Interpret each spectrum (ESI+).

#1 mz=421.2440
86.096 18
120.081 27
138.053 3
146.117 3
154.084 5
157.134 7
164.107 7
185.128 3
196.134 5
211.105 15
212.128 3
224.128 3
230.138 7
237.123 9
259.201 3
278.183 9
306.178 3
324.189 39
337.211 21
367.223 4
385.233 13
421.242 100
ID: Composition C21H33N4O5+; not identified further. This ion alone may not settle the call. Estimated probability 0.94. RT 2.5 min.
Assigned peaks: 86.096 = C5H12N+; 120.081 = C8H10N+; 146.117 = C7H16NO2+; 157.134 = C8H17N2O+; 164.107 = C10H14NO+; 185.128 = C9H17N2O2+; 196.134 = C11H18NO2+; 212.128 = C11H18NO3+; 224.128 = C12H18NO3+ (loss of C9H15N3O2); 230.138 = C11H20NO4+ (loss of C10H13N3O); 237.123 = C12H17N2O3+ (loss of C9H16N2O2); 259.201 = C13H27N2O3+ (loss of C8H6N2O2); 337.211 = C18H29N2O4+ (loss of C3H4N2O); 367.223 = C19H31N2O5+ (loss of C2H2N2); 421.242 = C21H33N4O5+ (precursor)

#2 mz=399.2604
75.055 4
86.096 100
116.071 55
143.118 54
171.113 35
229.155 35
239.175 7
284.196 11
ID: [M+H]+ of C19H34N4O5; a weak lead is Ile-Gly-Leu-Pro, CCC(C)C(N)C(=O)NCC(=O)NC(CC(C)C)C(=O)N1CCCC1C(=O)O or something close to it. Estimated probability 0.52. RT 2.5 min.
Assigned peaks: 86.096 = C5H12N+; 116.071 = C5H10NO2+; 143.118 = C7H15N2O+; 171.113 = C8H15N2O2+; 229.155 = C11H21N2O3+ (loss of C8H14N2O2); 239.175 = C13H23N2O2+ (loss of C6H12N2O3); 284.196 = C14H26N3O3+ (loss of C5H9NO2)

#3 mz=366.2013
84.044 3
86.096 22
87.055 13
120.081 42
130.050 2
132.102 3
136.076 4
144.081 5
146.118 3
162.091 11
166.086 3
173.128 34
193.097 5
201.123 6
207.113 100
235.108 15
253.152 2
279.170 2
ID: Ion C18H28N3O5+, likely [M+H]+ of C18H27N3O5; structure open. This scan alone may not settle the call. Estimated probability 0.86. RT 2.5 min.
Assigned peaks: 86.096 = C5H12N+; 87.055 = C3H7N2O+; 120.081 = C8H10N+; 136.076 = C8H10NO+; 144.081 = C10H10N+; 162.091 = C10H12NO+; 173.128 = C8H17N2O2+ (loss of C10H11NO3); 193.097 = C10H13N2O2+ (loss of C8H15NO3); 201.123 = C9H17N2O3+ (loss of C9H11NO2); 207.113 = C11H15N2O2+ (loss of C7H13NO3); 235.108 = C12H15N2O3+ (loss of C6H13NO2)
Candidates for C18H27N3O5 [M+H]+, with the chance of each: Ser-Phe-Leu, CC(C)CC(NC(=O)C(Cc1ccccc1)NC(=O)C(N)CO)C(=O)O (0.16); Ser-Phe-Ile, CCC(C)C(NC(=O)C(Cc1ccccc1)NC(=O)C(N)CO)C(=O)O (0.11); not listed (0.73)

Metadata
Source: Zea mays
Acquired on: Q-Exactive
Preparation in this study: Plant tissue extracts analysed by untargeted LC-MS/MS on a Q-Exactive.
This injection: time: time point T1; treatment: uninoculated control; material: seed
Study: Corn Time Laps II
Tags: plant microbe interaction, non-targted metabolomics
